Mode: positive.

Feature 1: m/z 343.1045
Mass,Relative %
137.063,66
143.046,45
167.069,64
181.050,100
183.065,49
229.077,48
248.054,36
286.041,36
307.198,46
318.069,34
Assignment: Ion formula probably C15H19O9+. A better scan would help confirm this. Some main peaks are unassigned, so the spectrum may be mixed. Elutes at 174 s.

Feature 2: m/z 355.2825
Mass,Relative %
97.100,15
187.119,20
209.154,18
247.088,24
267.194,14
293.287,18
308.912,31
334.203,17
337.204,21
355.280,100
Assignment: Ion formula probably C21H39O4+. A better scan would help confirm this. Some main peaks are unassigned, so the spectrum may be mixed. Elutes at 405 s.

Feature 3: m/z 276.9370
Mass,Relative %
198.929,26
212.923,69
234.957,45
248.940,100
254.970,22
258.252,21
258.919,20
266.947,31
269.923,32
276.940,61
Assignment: Precursor loses CO to 248.940. Elutes at 74 s.

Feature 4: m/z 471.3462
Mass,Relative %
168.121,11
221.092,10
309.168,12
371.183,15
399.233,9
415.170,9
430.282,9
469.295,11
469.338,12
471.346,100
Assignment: Ion formula probably C30H47O4+. Elutes at 410 s.

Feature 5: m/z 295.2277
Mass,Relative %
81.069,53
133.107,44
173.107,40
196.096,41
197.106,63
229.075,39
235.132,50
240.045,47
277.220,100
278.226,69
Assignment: Ion formula C18H31O3+; adduct and structure open. A better scan would help confirm this. Some main peaks are unassigned, so the spectrum may be mixed. Elutes at 315 s.

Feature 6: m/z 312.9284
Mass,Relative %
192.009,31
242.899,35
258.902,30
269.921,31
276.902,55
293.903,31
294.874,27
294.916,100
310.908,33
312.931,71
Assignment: Precursor loses H2O to 294.916, HNCO to 269.921. Elutes at 145 s.

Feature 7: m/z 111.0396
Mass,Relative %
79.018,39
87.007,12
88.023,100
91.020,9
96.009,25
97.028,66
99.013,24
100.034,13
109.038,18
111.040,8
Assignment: No annotation. Elutes at 264 s.

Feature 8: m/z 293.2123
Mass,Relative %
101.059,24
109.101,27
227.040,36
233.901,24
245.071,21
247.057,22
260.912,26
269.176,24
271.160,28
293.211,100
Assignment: Ion formula probably C18H29O3+. A better scan would help confirm this. Some main peaks are unassigned, so the spectrum may be mixed. Elutes at 408 s.

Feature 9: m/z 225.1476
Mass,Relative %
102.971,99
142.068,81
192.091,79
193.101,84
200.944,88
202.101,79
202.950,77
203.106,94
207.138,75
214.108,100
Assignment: Precursor loses H2O to 207.138. Elutes at 267 s.

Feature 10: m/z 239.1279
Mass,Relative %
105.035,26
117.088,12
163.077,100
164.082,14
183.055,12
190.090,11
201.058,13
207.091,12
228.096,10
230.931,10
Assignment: Ion formula probably C13H19O4+. (p = 0.68). Elutes at 247 s.
Fragment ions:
  m/z 105.035 C7H5O+ (C6H14O3 lost)
  m/z 163.077 C10H11O2+ (C3H8O2 lost)
Structure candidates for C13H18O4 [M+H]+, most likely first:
  1-(2-hydroxypropoxy)propan-2-yl benzoate, CC(O)COCC(C)OC(=O)c1ccccc1 38%
  1-(1-hydroxypropan-2-yloxy)propan-2-yl benzoate, CC(CO)OCC(C)OC(=O)c1ccccc1 8%
  none of these 54%

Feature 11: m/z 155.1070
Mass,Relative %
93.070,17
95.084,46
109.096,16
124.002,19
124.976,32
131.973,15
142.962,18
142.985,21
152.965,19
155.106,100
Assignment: C9H15O2+; most likely C9H14O2 as [M+H]+. No structure assigned. Some main peaks are unassigned, so the spectrum may be mixed. Elutes at 214 s.

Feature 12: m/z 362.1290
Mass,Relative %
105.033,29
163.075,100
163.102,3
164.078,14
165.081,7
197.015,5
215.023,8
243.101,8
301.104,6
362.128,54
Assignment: Unknown. Elutes at 365 s.

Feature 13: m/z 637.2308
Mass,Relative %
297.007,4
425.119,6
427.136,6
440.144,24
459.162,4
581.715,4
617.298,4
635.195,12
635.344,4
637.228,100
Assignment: Ion formula probably C32H38NaO12+. A better scan would help confirm this. (p = 0.67). Elutes at 230 s.
Structure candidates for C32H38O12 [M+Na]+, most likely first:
  buddlenol C, COc1cc(C(O)C(CO)Oc2c(OC)cc(C3OCC4C(c5cc(OC)c(O)c(OC)c5)OCC34)cc2OC)ccc1O 9%
  COc1ccc(C(O)C(CO)Oc2c(OC)cc(C3OCC4C(c5cc(OC)c(O)c(OC)c5)OCC34)cc2OC)cc1O 4%
  COc1cc(C(O)C(CO)Oc2c(OC)cc(C3OC(c4cc(OC)c(O)c(OC)c4)C4COCC34)cc2OC)ccc1O 4%
  COc1cc(C(O)C(OC)Oc2c(OC)cc(C3OCC4C(c5cc(OC)c(O)c(OC)c5)OCC34)cc2OC)ccc1O 3%
  none of these 80%

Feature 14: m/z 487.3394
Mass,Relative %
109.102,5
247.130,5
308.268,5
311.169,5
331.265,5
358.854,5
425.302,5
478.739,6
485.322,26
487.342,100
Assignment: Low-mass fragments fit 109.102 C8H13+. Elutes at 413 s.

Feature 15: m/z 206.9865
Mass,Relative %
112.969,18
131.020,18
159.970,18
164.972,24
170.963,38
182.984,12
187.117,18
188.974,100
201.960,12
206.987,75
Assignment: Likely inorganic or metal-containing ion. A better scan would help confirm this. (p = 0.77). Elutes at 90 s.

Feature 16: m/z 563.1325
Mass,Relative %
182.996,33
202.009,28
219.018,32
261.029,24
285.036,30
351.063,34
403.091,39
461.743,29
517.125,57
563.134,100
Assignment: Precursor loses CH2O2 to 517.125. Elutes at 138 s.

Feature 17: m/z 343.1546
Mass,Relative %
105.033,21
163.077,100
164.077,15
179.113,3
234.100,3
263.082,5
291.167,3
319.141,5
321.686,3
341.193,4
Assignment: Tentatively Di(propylene glycol) dibenzoate, CC(COCC(C)OC(=O)c1ccccc1)OC(=O)c1ccccc1 or a related isomer (C20H22O5, [M+H]+). A better scan would help confirm this. (p = 0.68). Elutes at 355 s.
Fragment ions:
  m/z 105.033 C7H5O+
  m/z 163.077 C10H11O2+ (C10H12O3 lost)
Structure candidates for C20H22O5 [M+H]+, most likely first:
  Di(propylene glycol) dibenzoate, CC(COCC(C)OC(=O)c1ccccc1)OC(=O)c1ccccc1 28%
  2-(2-benzoyloxypropoxy)propyl benzoate, CC(COC(=O)c1ccccc1)OCC(C)OC(=O)c1ccccc1 4%
  3-(3-benzoyloxypropoxy)propyl benzoate, O=C(OCCCOCCCOC(=O)c1ccccc1)c1ccccc1 4%
  none of these 64%

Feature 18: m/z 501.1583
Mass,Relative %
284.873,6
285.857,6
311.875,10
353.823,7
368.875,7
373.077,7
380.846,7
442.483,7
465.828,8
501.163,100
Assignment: Ion formula C20H30NaO13+; adduct and structure open. Another ion of the same compound would help confirm this. Elutes at 133 s.

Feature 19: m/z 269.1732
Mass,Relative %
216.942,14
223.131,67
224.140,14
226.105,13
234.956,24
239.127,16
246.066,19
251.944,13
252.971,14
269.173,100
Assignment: Precursor loses C2H6O to 223.131. Elutes at 284 s.

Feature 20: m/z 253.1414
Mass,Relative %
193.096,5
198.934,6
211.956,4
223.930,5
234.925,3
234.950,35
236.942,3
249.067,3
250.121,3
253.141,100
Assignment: Ion formula C12H22NaO4+; adduct and structure open. Another ion of the same compound would help confirm this. Elutes at 340 s.

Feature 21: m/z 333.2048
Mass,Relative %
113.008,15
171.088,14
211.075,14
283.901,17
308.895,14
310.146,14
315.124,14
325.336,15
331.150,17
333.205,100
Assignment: Ion formula probably C18H30NaO4+. Another ion of the same compound would help confirm this. Some main peaks are unassigned, so the spectrum may be mixed. Elutes at 341 s.

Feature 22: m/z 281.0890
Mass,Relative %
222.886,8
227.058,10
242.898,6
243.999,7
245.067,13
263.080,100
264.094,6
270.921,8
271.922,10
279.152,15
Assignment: Precursor loses H2O to 263.080, 2 H2O to 245.067, 3 H2O to 227.058. Formula candidates: C9H18N2O6P+, score 0.55; C11H13N4O5+, score 0.10. Top candidate: [M+H]+ of C9H17N2O6P. If C9H18N2O6P+: assigned ions: 263.080 C9H16N2O5P+, 245.067 C9H14N2O4P+, 227.058 C9H12N2O3P+. Elutes at 244 s.

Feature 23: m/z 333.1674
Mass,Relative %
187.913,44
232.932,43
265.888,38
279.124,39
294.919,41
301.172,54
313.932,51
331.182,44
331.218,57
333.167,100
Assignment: Ion formula probably C17H26NaO5+. Another ion of the same compound would help confirm this. Some main peaks are unassigned, so the spectrum may be mixed. Elutes at 288 s.

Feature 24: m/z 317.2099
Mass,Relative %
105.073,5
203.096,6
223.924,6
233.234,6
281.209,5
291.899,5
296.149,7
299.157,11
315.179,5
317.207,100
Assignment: Ion formula probably C18H30NaO3+. Another ion of the same compound would help confirm this. Elutes at 369 s.

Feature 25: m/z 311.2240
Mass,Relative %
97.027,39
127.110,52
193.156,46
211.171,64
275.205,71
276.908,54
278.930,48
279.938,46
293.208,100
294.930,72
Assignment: Ion formula probably C18H31O4+. A better scan would help confirm this. Some main peaks are unassigned, so the spectrum may be mixed. Elutes at 230 s.

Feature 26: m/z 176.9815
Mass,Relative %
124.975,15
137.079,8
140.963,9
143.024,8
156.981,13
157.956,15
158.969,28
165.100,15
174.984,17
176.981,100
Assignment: Likely inorganic or metal-containing ion. A better scan would help confirm this. (p = 0.78). Elutes at 233 s.

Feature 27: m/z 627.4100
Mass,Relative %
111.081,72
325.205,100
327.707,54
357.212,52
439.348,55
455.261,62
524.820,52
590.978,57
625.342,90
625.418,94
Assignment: Ion formula probably C32H60NaO10+. Another ion of the same compound would help confirm this. Some main peaks are unassigned, so the spectrum may be mixed. Elutes at 404 s.

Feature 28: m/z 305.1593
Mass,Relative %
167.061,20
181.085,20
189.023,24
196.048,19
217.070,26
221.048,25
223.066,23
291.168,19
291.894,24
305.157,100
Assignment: Unassigned. Elutes at 320 s.

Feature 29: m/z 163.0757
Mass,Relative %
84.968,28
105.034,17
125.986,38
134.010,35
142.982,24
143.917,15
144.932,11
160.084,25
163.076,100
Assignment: Ion formula probably C10H11O2+. A better scan would help confirm this. Some main peaks are unassigned, so the spectrum may be mixed. Elutes at 357 s.

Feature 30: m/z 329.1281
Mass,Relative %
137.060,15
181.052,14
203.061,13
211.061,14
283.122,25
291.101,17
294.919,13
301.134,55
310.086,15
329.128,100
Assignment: Ion formula probably C21H17N2O2+. A better scan would help confirm this. Elutes at 178 s.

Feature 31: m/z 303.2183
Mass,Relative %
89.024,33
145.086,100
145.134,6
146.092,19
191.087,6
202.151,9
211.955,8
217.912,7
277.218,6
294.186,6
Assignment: [M+H]+ of C16H30O5; best candidate, uncertain: dibutyl 2-butoxybutanedioate, CCCCOC(=O)CC(OCCCC)C(=O)OCCCC. A better scan would help confirm this. (p = 0.63). Elutes at 403 s.
Fragment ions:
  m/z 89.024 C3H5O3+
  m/z 145.086 C7H13O3+ (C9H18O2 lost)
Structure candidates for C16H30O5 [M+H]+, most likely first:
  dibutyl 2-butoxybutanedioate, CCCCOC(=O)CC(OCCCC)C(=O)OCCCC 63%
  none of these 37%

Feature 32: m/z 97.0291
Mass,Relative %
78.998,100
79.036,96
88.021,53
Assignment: Ion formula probably C5H5O2+. Possibly formed in the source. Elutes at 123 s.

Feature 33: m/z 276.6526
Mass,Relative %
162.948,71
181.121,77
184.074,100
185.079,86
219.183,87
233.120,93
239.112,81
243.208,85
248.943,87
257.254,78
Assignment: Unassigned. Elutes at 354 s.

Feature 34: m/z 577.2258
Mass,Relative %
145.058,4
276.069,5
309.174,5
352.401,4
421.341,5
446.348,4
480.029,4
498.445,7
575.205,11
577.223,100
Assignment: Ion formula probably C27H38NaO12+. Another ion of the same compound would help confirm this. Elutes at 180 s.

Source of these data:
Instrument: maXis
Sample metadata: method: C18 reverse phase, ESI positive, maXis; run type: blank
Data set: Shiseido skin samples
MassIVE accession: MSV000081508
